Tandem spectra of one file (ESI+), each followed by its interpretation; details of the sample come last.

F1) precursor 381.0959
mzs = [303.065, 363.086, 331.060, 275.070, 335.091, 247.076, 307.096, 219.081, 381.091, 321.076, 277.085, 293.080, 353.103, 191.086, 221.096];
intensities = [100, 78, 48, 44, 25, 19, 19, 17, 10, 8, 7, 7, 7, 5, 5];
ion = ["C19H11O4+ (loss of C2H6O3)", "C21H15O6+ (loss of H2O)", "C20H11O5+ (loss of CH6O2)", "C18H11O3+ (loss of C3H6O4)", "C20H15O5+ (loss of CH2O2)", "C17H11O2+ (loss of C4H6O5)", "", "C16H11O+ (loss of C5H6O6)", "", "C19H13O5+ (loss of C2H4O2)", "", "", "C20H17O6+ (loss of CO)", "C15H11+ (loss of C6H6O7)", "C16H13O+ (loss of C5H4O6)"]
Best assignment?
Best ion formula, uncertain: C21H17O7+. Confidence 0.66. Elutes at 275 s.

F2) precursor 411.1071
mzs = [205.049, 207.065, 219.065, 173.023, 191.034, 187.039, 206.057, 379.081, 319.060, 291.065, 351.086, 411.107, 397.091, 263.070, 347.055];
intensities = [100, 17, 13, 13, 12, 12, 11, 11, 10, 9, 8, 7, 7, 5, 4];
ion = ["C11H9O4+", "C11H11O4+", "C12H11O4+ (loss of C10H8O4)", "", "C10H7O4+", "C11H7O3+", "C11H10O4+•", "C21H15O7+ (loss of CH4O)", "C19H11O5+ (loss of C3H8O3)", "C18H11O4+ (loss of C4H8O4)", "C20H15O6+ (loss of C2H4O2)", "C22H19O8+ (precursor)", "C21H17O8+ (loss of CH2)", "C17H11O3+ (loss of C5H8O5)", "C20H11O6+ (loss of C2H8O2)"]
Best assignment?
Best ion formula, uncertain: C22H19O8+. Confidence 0.52. Elutes at 276 s.

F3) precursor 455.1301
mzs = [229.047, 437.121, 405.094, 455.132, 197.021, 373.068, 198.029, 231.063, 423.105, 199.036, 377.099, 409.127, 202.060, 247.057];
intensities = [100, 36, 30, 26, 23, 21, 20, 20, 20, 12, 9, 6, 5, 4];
ion = ["C11H10NaO4+", "C22H22NaO8+ (loss of H2O)", "", "C22H24NaO9+ (precursor)", "C10H6NaO3+", "", "C10H7NaO3+•", "C11H12NaO4+", "C21H20NaO8+ (loss of CH4O)", "C10H8NaO3+", "C20H18NaO6+ (loss of C2H6O3)", "C21H22NaO7+ (loss of CH2O2)", "", "C11H12NaO5+"]
What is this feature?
Best ion formula, uncertain: C22H24NaO9+. Confidence 0.66. Elutes at 277 s.

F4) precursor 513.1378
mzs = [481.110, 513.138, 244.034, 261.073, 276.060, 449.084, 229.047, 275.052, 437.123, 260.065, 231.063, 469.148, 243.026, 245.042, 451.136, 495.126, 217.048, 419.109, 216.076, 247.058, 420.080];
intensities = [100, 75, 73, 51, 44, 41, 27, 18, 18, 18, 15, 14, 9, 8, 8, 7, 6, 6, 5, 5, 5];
ion = ["C23H22NaO10+ (loss of CH4O)", "C24H26NaO11+ (precursor)", "C11H9NaO5+•", "C12H14NaO5+", "C12H13NaO6+•", "", "C11H10NaO4+", "C12H12NaO6+", "", "C12H13NaO5+•", "C11H12NaO4+", "C23H26NaO9+ (loss of CO2)", "C11H8NaO5+", "C11H10NaO5+", "", "C24H24NaO10+ (loss of H2O)", "C10H10NaO4+", "", "", "C11H12NaO5+", ""]
Which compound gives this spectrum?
Likely formula C24H26O11 ([M+Na]+, ion C24H26NaO11+). Confidence 0.88. Elutes at 278 s.

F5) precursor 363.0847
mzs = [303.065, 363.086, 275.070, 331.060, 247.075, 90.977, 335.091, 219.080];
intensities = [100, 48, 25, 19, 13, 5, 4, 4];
ion = ["C19H11O4+ (loss of C2H4O2)", "C21H15O6+ (precursor)", "C18H11O3+ (loss of C3H4O3)", "C20H11O5+ (loss of CH4O)", "C17H11O2+ (loss of C4H4O4)", "", "C20H15O5+ (loss of CO)", "C16H11O+ (loss of C5H4O5)"]
What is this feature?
Best ion formula, uncertain: C21H15O6+. Confidence 0.81. Elutes at 281 s.

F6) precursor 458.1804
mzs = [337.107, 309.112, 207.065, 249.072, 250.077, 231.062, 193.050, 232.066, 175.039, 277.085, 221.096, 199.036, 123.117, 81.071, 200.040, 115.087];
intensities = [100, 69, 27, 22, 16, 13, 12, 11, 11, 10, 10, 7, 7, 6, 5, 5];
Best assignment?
Fragments with one fitting formula: 123.117 C9H15+, 81.071 C6H9+. Elutes at 283 s.

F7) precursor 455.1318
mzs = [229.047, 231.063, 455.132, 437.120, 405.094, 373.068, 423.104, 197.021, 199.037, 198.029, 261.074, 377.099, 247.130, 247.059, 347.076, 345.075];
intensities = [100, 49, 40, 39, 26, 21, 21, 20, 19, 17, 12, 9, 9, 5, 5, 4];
ion = ["C11H10NaO4+", "C11H12NaO4+", "C22H24NaO9+ (precursor)", "C22H22NaO8+ (loss of H2O)", "", "", "", "C10H6NaO3+", "C10H8NaO3+", "C10H7NaO3+•", "C12H14NaO5+ (loss of C10H10O4)", "", "", "C11H12NaO5+", "C17H15O8+ (loss of C5H9NaO)", ""]
Which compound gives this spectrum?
Best ion formula, uncertain: C22H24NaO9+. Confidence 0.66. Elutes at 285 s.

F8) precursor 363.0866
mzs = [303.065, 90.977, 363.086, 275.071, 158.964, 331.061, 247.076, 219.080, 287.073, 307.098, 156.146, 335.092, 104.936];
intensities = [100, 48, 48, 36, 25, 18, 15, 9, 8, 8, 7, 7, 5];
ion = ["C19H11O4+ (loss of C2H4O2)", "", "C21H15O6+ (precursor)", "C18H11O3+ (loss of C3H4O3)", "", "C20H11O5+ (loss of CH4O)", "C17H11O2+ (loss of C4H4O4)", "C16H11O+ (loss of C5H4O5)", "", "C19H15O4+ (loss of C2O2)", "", "C20H15O5+ (loss of CO)", ""]
Best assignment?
Best ion formula, uncertain: C21H15O6+. Confidence 0.81. Elutes at 287 s.

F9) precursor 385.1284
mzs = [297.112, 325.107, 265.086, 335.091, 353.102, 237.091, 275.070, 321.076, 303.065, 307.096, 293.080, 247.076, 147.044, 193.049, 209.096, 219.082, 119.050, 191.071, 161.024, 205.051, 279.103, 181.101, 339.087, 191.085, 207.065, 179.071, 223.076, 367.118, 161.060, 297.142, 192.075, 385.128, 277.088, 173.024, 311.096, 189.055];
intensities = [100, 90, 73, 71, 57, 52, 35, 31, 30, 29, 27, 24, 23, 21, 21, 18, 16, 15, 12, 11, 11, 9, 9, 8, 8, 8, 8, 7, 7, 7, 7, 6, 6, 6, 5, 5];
ion = ["", "C19H17O5+ (loss of C2H4O2)", "C17H13O3+ (loss of C4H8O4)", "C20H15O5+ (loss of CH6O2)", "C20H17O6+ (loss of CH4O)", "C16H13O2+ (loss of C5H8O5)", "C18H11O3+ (loss of C3H10O4)", "C19H13O5+ (loss of C2H8O2)", "C19H11O4+ (loss of C2H10O3)", "C19H15O4+ (loss of C2H6O3)", "", "C17H11O2+ (loss of C4H10O5)", "C9H7O2+", "C10H9O4+ (loss of C11H12O3)", "C15H13O+ (loss of C6H8O6)", "C16H11O+ (loss of C5H10O6)", "C8H7O+", "C11H11O3+ (loss of C10H10O4)", "C9H5O3+", "C11H9O4+ (loss of C10H12O3)", "C18H15O3+ (loss of C3H6O4)", "C14H13+", "C19H15O6+ (loss of C2H6O)", "C15H11+ (loss of C6H10O7)", "C11H11O4+ (loss of C10H10O3)", "C10H11O3+", "C15H11O2+ (loss of C6H10O5)", "C21H19O6+ (loss of H2O)", "C10H9O2+", "", "", "C21H21O7+ (precursor)", "", "", "", "C11H9O3+ (loss of C10H12O4)"]
Which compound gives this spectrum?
Ion formula C21H21O7+; adduct and structure open. Confidence 0.99. Elutes at 288 s.

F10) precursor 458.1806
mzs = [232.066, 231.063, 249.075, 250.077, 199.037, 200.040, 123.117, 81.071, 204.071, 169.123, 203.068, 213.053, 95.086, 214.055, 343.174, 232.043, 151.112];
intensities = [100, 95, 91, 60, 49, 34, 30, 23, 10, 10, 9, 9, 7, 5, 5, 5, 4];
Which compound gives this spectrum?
Best ion formula, uncertain: C24H28NO8+. A better scan would help confirm this. Some main peaks are unassigned, so the spectrum may be mixed. Elutes at 289 s.

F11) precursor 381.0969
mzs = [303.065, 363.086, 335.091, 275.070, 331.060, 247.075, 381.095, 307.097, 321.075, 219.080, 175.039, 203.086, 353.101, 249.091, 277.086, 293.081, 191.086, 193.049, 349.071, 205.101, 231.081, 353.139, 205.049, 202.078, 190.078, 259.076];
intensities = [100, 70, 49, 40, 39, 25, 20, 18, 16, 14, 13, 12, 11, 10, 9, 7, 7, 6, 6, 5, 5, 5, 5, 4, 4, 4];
ion = ["C19H11O4+ (loss of C2H6O3)", "C21H15O6+ (loss of H2O)", "C20H15O5+ (loss of CH2O2)", "C18H11O3+ (loss of C3H6O4)", "C20H11O5+ (loss of CH6O2)", "C17H11O2+ (loss of C4H6O5)", "C21H17O7+ (precursor)", "C19H15O4+ (loss of C2H2O3)", "", "C16H11O+ (loss of C5H6O6)", "C10H7O3+", "C16H11+ (loss of C5H6O7)", "", "C17H13O2+ (loss of C4H4O5)", "C18H13O3+ (loss of C3H4O4)", "C18H13O4+ (loss of C3H4O3)", "C15H11+ (loss of C6H6O7)", "", "C20H13O6+ (loss of CH4O)", "C16H13+ (loss of C5H4O7)", "C17H11O+ (loss of C4H6O6)", "", "", "", "", "C18H11O2+ (loss of C3H6O5)"]
Annotation?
Best ion formula, uncertain: C21H17O7+. Confidence 0.66. Elutes at 290 s.

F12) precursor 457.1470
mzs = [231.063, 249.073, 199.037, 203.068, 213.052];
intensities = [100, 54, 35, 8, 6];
ion = ["C11H12NaO4+", "C11H14NaO5+", "C10H8NaO3+", "C10H12NaO3+", "C11H10NaO3+"]
Identity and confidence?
Likely formula C22H26O9 ([M+Na]+, ion C22H26NaO9+). Confidence 0.82. Elutes at 290 s.

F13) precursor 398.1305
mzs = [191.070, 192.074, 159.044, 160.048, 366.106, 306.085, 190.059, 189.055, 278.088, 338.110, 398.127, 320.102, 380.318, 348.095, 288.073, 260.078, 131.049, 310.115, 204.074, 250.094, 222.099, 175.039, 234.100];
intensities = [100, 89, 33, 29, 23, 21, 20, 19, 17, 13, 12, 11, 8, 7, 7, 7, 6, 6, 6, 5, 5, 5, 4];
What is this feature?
Best ion formula, uncertain: C22H21O7+. What was isolated is the M+1 isotope of that ion. Elutes at 292 s.

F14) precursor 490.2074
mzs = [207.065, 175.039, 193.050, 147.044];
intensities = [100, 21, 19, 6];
ion = ["C11H11O4+", "C10H7O3+", "C10H9O4+", "C9H7O2+"]
Identity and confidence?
Best ion formula, uncertain: C25H32NO9+. Confidence 0.51. Elutes at 297 s.

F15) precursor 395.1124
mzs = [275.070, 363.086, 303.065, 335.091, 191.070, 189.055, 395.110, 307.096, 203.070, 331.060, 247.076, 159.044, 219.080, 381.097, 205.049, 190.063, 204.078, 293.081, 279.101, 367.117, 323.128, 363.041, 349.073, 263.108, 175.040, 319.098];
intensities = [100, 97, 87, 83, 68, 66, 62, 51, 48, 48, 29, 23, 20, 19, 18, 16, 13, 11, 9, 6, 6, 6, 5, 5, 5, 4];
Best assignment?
Losses from the precursor: CH4O to 363.086, C2H4O2 to 335.091, C6H8O6 to 219.080. Tentative formulas, best first: C22H19O7+, score 0.87; C20H21F2O4S+, score 0.10. Assuming C22H19O7+: assigned ions: 381.097 C21H17O7+, 363.086 C21H15O6+, 335.091 C20H15O5+, 331.060 C20H11O5+, 323.128 C20H19O4+, 319.098 C20H15O4+, 303.065 C19H11O4+, 293.081 C18H13O4+, 275.070 C18H11O3+, 263.108 C18H15O2+, 247.076 C17H11O2+, 219.080 C16H11O+, 205.049 C11H9O4+, 203.070 C12H11O3+, 191.070 C11H11O3+, 189.055 C11H9O3+, 175.040 C10H7O3+, 159.044 C10H7O2+. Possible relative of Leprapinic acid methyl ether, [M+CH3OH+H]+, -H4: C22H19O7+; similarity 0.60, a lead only. Elutes at 298 s.

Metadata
Organism or sample type: Stachytarpheta cayennensis
MS platform: Q Exactive
Extract: methanol-water (4:1)
Latitude and longitude as deposited: 21.62 N, 158.01 W
Material: plant
Method: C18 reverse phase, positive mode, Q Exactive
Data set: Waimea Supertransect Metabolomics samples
